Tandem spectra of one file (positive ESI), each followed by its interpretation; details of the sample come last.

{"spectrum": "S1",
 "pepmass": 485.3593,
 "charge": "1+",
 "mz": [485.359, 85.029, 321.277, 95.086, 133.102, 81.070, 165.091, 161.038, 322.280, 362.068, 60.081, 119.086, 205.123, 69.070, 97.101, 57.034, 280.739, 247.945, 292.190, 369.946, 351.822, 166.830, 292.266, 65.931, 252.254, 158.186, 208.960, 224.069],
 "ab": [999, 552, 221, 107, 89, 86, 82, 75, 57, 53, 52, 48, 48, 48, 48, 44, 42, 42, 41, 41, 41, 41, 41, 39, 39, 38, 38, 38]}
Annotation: Peaks explained: 95.086 C7H11+, 85.029 C4H5O2+. Tentative composition C26H49N2O6+. Estimated probability 0.55. Eluted at 6.6 min.

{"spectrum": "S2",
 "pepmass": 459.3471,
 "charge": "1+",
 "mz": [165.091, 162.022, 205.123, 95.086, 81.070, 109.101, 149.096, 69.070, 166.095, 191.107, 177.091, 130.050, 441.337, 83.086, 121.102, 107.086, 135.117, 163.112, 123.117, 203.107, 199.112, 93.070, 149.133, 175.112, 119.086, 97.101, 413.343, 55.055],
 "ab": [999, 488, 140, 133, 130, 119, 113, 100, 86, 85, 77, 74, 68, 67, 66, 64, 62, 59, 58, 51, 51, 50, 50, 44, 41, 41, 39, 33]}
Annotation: C29H47O4+; most likely C29H46O4 as [M+H]+. No structure assigned. Class: Prenol lipids. Estimated probability 0.71. Eluted at 6.7 min.
Ranked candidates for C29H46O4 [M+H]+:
- CC(=CCCC(C)CCCC(C)CCCC1(C)CCc2c(C)c(O)c(C)c(C)c2O1)C(=O)O (in silico) (0.14)
- Cc1c(C)c2c(c(C=O)c1O)CCC(C)(C(=O)CCC(C)CCCC(C)CCCC(C)C)O2 (0.10)
- something else (0.76)

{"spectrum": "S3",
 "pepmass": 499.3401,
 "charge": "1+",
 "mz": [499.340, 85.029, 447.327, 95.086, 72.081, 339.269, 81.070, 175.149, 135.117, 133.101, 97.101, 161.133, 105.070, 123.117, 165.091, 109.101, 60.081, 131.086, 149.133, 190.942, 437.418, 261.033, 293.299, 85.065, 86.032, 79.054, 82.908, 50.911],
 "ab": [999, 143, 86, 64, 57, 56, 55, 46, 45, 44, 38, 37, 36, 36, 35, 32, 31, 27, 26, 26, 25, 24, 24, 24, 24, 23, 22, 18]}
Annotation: Low-mass fragments fit 161.133 C12H17+, 135.117 C10H15+, 133.101 C10H13+, 97.101 C7H13+, 95.086 C7H11+, 85.029 C4H5O2+, 81.070 C6H9+, 72.081 C4H10N+. Often a marker: 85.029 (the acylcarnitine marker); isomers are possible. Eluted at 6.7 min.

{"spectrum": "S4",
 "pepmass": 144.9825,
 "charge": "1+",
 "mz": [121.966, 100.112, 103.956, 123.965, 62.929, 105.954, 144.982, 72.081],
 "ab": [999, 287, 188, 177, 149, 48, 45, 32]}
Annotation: Reads as inorganic or metal-containing ion. Estimated probability 0.80. Eluted at 6.7 min.

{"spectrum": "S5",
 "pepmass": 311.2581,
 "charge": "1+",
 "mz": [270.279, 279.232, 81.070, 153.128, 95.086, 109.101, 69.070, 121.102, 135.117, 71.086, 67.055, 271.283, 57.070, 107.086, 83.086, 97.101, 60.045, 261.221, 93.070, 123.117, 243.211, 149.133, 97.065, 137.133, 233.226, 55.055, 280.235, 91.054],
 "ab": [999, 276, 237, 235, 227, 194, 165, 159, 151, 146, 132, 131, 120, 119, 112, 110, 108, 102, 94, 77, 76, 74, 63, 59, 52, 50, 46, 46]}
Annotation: Main product ions: 279.232 C18H31O2+, 153.128 C10H17O+, 95.086 C7H11+, 81.070 C6H9+. The ion is C19H35O3+. Estimated probability 1.00. Eluted at 6.7 min.

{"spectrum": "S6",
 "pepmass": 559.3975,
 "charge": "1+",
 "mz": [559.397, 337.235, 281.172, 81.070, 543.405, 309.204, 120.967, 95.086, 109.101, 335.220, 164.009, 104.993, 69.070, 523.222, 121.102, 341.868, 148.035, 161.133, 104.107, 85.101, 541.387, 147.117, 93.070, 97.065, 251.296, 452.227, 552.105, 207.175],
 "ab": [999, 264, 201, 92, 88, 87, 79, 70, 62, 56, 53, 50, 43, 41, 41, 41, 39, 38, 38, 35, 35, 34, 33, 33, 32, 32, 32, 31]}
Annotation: Tentative composition C32H56NaO6+. Estimated probability 0.55. Eluted at 6.7 min.

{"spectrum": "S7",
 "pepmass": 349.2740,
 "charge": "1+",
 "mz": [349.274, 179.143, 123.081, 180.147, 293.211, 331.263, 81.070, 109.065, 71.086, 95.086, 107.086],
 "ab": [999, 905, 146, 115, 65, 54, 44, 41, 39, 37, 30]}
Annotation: Assigned ions: 331.263 C22H35O2+, 293.211 C18H29O3+, 179.143 C12H19O+, 123.081 C8H11O+. [M+H]+ of C22H36O3; a weak lead is 12,15-Epoxy-13,14-dimethyleicosa-10,12,14-trienoic acid, CCCCCc1oc(C=CCCCCCCCCC(=O)O)c(C)c1C or something close to it. Estimated probability 0.51. Eluted at 6.7 min.
Ranked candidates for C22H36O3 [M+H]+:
- 12,15-Epoxy-13,14-dimethyleicosa-10,12,14-trienoic acid, CCCCCc1oc(C=CCCCCCCCCC(=O)O)c(C)c1C (0.30)
- 10-(4-octylfuran-3-yl)dec-8-enoic acid, CCCCCCCCc1cocc1CC=CCCCCCCC(=O)O (0.04)
- something else (0.66)

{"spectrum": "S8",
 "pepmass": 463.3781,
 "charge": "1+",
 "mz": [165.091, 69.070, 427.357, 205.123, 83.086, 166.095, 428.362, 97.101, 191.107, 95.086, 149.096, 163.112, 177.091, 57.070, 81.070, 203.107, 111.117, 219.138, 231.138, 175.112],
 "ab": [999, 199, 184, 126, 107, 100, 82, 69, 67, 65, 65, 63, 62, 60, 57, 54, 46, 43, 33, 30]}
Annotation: Assigned ions: 427.357 C29H47O2+, 165.091 C10H13O2+, 69.070 C5H9+. [M+H]+ of C29H50O4; a weak lead is Cc1c(C)c2c(c(C)c1O)CCC(C)(CCCC(C)CCCC(C)(O)CCCC(C)(C)O)O2 or something close to it. Class: Prenol lipids. Estimated probability 0.51. Eluted at 6.8 min.
Ranked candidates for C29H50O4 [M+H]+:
- Cc1c(C)c2c(c(C)c1O)CCC(C)(CCCC(C)CCCC(C)(O)CCCC(C)(C)O)O2 (0.15)
- Cc1c(C)c2c(c(C)c1O)CCC(C)(CCCC(C)CC(O)CC(C)CCCC(C)(C)O)O2 (0.05)
- something else (0.80)

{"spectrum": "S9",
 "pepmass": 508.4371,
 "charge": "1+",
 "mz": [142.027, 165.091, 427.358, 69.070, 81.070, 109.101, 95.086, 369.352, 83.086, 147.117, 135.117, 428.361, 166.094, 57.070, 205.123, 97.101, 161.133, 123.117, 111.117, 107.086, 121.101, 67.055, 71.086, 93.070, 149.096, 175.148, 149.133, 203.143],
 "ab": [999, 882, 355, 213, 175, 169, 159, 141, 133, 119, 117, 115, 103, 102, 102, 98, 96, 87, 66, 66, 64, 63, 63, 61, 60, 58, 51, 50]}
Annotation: Tentative composition C31H58NO4+. This scan alone may not settle the call. Estimated probability 0.78. Eluted at 6.8 min.

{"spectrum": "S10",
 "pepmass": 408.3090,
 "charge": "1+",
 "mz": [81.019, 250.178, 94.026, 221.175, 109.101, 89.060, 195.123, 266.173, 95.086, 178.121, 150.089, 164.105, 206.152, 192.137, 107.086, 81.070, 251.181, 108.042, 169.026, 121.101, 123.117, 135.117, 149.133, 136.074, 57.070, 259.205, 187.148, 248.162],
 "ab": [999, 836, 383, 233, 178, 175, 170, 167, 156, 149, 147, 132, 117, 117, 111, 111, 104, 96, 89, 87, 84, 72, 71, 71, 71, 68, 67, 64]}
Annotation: Low-mass fragments fit 135.117 C10H15+, 123.117 C9H15+, 121.101 C9H13+, 109.101 C8H13+, 107.086 C8H11+, 95.086 C7H11+, 89.060 C4H9O2+, 81.070 C6H9+. Often a marker: 89.060 (polyethylene glycol unit); isomers are possible. Eluted at 6.9 min.

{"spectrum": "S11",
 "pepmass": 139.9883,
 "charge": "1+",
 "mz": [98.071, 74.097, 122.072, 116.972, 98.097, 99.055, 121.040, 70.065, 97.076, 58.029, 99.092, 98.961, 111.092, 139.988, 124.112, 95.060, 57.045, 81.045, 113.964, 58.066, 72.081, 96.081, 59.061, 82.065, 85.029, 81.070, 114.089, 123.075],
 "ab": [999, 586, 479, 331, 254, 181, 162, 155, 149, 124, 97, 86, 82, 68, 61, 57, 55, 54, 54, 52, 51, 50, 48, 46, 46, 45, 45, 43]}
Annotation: No confident match or formula. Eluted at 6.9 min.

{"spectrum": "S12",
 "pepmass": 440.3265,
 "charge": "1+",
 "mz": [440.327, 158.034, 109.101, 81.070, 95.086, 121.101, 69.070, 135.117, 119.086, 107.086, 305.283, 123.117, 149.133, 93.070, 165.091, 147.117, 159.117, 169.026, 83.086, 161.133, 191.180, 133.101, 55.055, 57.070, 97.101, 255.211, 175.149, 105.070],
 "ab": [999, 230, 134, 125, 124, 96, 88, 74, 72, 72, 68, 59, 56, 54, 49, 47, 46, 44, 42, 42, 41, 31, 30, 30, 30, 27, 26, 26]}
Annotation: Low-mass fragments fit 135.117 C10H15+, 121.101 C9H13+, 119.086 C9H11+, 109.101 C8H13+, 107.086 C8H11+, 95.086 C7H11+, 81.070 C6H9+, 69.070 C5H9+. Eluted at 6.9 min.

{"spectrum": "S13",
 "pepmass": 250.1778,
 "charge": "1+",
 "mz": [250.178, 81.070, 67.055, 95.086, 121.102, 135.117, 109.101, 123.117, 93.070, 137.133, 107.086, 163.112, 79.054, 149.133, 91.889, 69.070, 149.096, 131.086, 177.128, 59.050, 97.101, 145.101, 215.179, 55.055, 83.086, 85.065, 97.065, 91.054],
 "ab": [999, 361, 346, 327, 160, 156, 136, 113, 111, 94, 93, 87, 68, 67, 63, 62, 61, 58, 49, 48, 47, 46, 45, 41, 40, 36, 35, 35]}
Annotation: C13H25NNaO2+; most likely C13H25NO2 as [M+Na]+. No structure assigned. Another ion of the same compound would help confirm this. Estimated probability 0.75. Eluted at 7.0 min.

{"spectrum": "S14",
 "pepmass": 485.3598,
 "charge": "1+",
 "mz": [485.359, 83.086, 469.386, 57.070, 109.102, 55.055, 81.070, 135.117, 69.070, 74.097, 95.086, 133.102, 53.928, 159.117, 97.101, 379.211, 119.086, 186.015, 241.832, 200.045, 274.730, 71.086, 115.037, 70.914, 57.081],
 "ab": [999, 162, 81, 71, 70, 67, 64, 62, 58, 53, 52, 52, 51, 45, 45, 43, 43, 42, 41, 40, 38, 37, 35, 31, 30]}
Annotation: Tentative composition C29H50NaO4+. Another ion of the same compound would help confirm this. Estimated probability 0.54. Eluted at 7.0 min.

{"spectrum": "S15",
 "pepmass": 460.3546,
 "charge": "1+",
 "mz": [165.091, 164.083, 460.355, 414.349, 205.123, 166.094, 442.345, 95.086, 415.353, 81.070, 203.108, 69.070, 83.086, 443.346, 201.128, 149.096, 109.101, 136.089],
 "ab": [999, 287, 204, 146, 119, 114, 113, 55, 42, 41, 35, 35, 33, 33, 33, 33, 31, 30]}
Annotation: Ranked ion formulas (unconfirmed): C25H51NO4P+ (87% of fragment height); C27H46N3O3+ (87% of fragment height). Top candidate: [M+H]+ of C25H50NO4P. If C25H51NO4P+: peaks explained: 442.345 C25H49NO3P+, 95.086 C7H11+, 81.070 C6H9+. Neutral losses: H2O to 442.345, CH2O2 to 414.349. Eluted at 7.1 min.

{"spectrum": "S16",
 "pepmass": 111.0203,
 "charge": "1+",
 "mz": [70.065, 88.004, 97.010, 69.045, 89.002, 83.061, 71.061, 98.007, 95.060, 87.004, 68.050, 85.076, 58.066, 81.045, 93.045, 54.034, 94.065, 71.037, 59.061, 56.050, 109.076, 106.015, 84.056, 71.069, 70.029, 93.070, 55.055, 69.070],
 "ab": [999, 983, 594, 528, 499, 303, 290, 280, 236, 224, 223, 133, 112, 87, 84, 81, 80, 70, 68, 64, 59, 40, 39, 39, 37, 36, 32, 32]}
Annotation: No confident match or formula. Eluted at 7.1 min.

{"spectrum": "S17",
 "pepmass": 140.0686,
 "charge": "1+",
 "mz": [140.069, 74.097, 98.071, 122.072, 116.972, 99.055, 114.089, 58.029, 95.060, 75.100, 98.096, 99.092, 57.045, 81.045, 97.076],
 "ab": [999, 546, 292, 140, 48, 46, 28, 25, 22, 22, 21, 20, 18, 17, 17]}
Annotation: Low-mass fragments fit 99.055 C4H7N2O+, 98.071 C4H8N3+. Eluted at 7.1 min.

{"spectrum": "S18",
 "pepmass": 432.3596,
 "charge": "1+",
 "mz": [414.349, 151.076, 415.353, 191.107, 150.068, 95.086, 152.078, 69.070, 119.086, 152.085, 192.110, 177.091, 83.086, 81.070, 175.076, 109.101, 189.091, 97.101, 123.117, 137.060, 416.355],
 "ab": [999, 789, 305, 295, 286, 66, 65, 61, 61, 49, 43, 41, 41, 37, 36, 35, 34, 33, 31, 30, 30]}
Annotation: Neutral losses: H2O to 414.349. Low-mass fragments fit 119.086 C9H11+, 95.086 C7H11+, 69.070 C5H9+. Eluted at 7.1 min.

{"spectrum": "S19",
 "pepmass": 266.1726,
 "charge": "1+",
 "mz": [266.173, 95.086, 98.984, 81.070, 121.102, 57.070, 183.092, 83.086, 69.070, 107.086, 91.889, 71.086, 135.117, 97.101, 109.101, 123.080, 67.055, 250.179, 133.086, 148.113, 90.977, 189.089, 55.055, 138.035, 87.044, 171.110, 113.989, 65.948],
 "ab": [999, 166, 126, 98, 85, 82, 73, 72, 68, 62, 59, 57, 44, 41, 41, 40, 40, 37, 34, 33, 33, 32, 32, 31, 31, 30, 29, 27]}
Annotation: Tentative composition C13H25NNaO3+. Another ion of the same compound would help confirm this. Estimated probability 0.88. Eluted at 7.2 min.

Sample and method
Species: Homo sapiens
Instrument: Q Exactive
Preparation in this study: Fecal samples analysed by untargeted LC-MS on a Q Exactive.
Clinical group: inflammatory bowel disease
Material: feces
Study: IBD Stool Samples Metabolomics
Tags: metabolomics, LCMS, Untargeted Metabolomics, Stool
